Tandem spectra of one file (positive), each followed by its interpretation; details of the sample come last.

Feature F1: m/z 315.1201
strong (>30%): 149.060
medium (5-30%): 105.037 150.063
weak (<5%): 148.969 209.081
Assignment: Likely Diethylene glycol dibenzoate, O=C(OCCOCCOC(=O)c1ccccc1)c1ccccc1 (C18H18O5, [M+H]+). A better scan would help confirm this. Elutes at 4.6 min.
Ranked candidates for C18H18O5 [M+H]+: Diethylene glycol dibenzoate, O=C(OCCOCCOC(=O)c1ccccc1)c1ccccc1, p=0.82; other, p=0.18
Peak assignments: m/z 149.060 C9H9O2+ (*CCOC(=O)c1ccccc1)

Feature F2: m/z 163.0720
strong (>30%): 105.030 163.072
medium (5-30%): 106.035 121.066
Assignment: Ion formula probably C8H12NaO2+. Elutes at 4.7 min.
Ranked candidates for C8H12O2 [M+Na]+: 1-[(2S,3S)-3-methyloxiran-2-yl]pent-1-en-3-one, CCC(=O)C=CC1OC1C, p=0.14; other, p=0.86
Peak assignments: m/z 105.030 C5H6NaO+; m/z 121.066 C8H9O+; m/z 163.072 precursor

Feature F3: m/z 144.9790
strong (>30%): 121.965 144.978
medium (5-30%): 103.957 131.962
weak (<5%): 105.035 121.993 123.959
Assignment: Reads as inorganic or metal-containing ion. Elutes at 6.5 min.

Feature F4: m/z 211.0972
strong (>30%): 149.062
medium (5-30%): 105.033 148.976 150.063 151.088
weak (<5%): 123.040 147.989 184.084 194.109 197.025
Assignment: Composition C11H15O4+; not identified further. A better scan would help confirm this. Some main peaks are unassigned, so the spectrum may be mixed. Elutes at 4.6 min.

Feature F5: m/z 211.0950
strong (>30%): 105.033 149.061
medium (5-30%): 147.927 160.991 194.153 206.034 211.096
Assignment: Likely 2-(2-Hydroxyethoxy)ethyl benzoate, O=C(OCCOCCO)c1ccccc1 (C11H14O4, [M+H]+). Elutes at 5.8 min.
Ranked candidates for C11H14O4 [M+H]+: 2-(2-Hydroxyethoxy)ethyl benzoate, O=C(OCCOCCO)c1ccccc1, p=0.70; other, p=0.30
Peak assignments: m/z 105.033 C7H5O+ benzoyl; m/z 149.061 C9H9O2+ (*CCOC(=O)c1ccccc1); m/z 211.096 precursor

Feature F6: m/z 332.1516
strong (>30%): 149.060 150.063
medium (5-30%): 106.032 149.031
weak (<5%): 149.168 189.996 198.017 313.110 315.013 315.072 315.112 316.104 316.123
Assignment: Likely formula C18H18O5 ([M+NH4]+, ion C18H22NO5+). Elutes at 4.5 min.
Ranked candidates for C18H18O5 [M+NH4]+: Diethylene glycol dibenzoate, O=C(OCCOCCOC(=O)c1ccccc1)c1ccccc1, p=0.39; other, p=0.61
Peak assignments: m/z 149.060 C9H9O2+

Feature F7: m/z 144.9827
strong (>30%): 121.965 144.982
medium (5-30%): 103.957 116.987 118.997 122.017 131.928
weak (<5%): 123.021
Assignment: Ion formula probably C5H2N2NaS+. Elutes at 3.7 min.

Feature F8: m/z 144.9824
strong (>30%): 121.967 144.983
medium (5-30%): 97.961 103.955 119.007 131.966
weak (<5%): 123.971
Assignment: Composition C5H2N2NaS+; not identified further. A better scan would help confirm this. Elutes at 5.4 min.

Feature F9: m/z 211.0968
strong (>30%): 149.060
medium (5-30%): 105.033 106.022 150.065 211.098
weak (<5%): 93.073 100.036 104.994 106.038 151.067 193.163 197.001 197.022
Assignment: Likely 2-(2-Hydroxyethoxy)ethyl benzoate, O=C(OCCOCCO)c1ccccc1 (C11H14O4, [M+H]+). Likely class: Benzene and substituted derivatives. A better scan would help confirm this. Elutes at 3.6 min.
Ranked candidates for C11H14O4 [M+H]+: 2-(2-Hydroxyethoxy)ethyl benzoate, O=C(OCCOCCO)c1ccccc1, p=0.77; other, p=0.23
Peak assignments: m/z 105.033 C7H5O+ benzoyl; m/z 149.060 C9H9O2+ (*CCOC(=O)c1ccccc1); m/z 211.098 precursor

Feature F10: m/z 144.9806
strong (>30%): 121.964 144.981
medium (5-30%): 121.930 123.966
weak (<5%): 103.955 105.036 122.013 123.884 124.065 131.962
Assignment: Reads as inorganic or metal-containing ion. Elutes at 6.2 min.

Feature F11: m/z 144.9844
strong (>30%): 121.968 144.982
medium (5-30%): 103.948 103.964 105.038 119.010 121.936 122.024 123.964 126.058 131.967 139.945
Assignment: Reads as inorganic or metal-containing ion. Elutes at 4.2 min.

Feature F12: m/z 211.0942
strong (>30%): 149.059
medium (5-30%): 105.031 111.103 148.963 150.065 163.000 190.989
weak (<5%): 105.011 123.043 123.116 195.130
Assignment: Likely 2-(2-Hydroxyethoxy)ethyl benzoate, O=C(OCCOCCO)c1ccccc1 (C11H14O4, [M+H]+). Likely class: Benzene and substituted derivatives. A better scan would help confirm this. Elutes at 5.3 min.
Ranked candidates for C11H14O4 [M+H]+: 2-(2-Hydroxyethoxy)ethyl benzoate, O=C(OCCOCCO)c1ccccc1, p=0.77; other, p=0.23
Peak assignments: m/z 123.116 C9H15+; m/z 149.059 C9H9O2+ (*CCOC(=O)c1ccccc1)

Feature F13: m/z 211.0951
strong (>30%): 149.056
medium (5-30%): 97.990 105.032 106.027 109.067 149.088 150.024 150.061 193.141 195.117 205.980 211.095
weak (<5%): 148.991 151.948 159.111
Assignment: Composition C11H15O4+; not identified further. A better scan would help confirm this. Some main peaks are unassigned, so the spectrum may be mixed. Elutes at 4.1 min.

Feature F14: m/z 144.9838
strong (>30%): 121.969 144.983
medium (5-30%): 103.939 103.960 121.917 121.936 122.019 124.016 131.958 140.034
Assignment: Reads as chromium adduct ion (CrC2H7NO3+). Elutes at 4.8 min.

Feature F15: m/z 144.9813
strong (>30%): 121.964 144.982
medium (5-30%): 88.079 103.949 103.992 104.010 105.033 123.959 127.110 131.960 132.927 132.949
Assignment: Ion formula probably C5H2N2NaS+. A better scan would help confirm this. Elutes at 4.9 min.

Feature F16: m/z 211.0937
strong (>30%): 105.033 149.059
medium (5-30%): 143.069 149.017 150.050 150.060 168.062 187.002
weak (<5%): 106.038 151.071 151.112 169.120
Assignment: Likely 2-(2-Hydroxyethoxy)ethyl benzoate, O=C(OCCOCCO)c1ccccc1 (C11H14O4, [M+H]+). A better scan would help confirm this. Elutes at 4.7 min.
Ranked candidates for C11H14O4 [M+H]+: 2-(2-Hydroxyethoxy)ethyl benzoate, O=C(OCCOCCO)c1ccccc1, p=0.74; other, p=0.26
Peak assignments: m/z 105.033 C7H5O+ benzoyl; m/z 143.069 C7H11O3+; m/z 149.059 C9H9O2+ (*CCOC(=O)c1ccccc1)

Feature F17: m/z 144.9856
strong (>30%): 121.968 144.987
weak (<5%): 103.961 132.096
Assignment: Reads as inorganic or metal-containing ion. A better scan would help confirm this. Elutes at 5.9 min.

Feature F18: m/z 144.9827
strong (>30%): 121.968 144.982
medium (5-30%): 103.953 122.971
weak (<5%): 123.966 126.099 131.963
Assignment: Ion formula probably C5H2N2NaS+. A better scan would help confirm this. Elutes at 6.2 min.

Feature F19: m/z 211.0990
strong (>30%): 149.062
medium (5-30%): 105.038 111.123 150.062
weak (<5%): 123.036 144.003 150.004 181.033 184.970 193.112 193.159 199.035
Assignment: Formula candidates: C8H19O4S+ (score 0.25, explains 39%). Elutes at 4.1 min.

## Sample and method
Instrument: maXis
Method: reverse phase C18, positive ESI, maXis II
Run type: blank
Title: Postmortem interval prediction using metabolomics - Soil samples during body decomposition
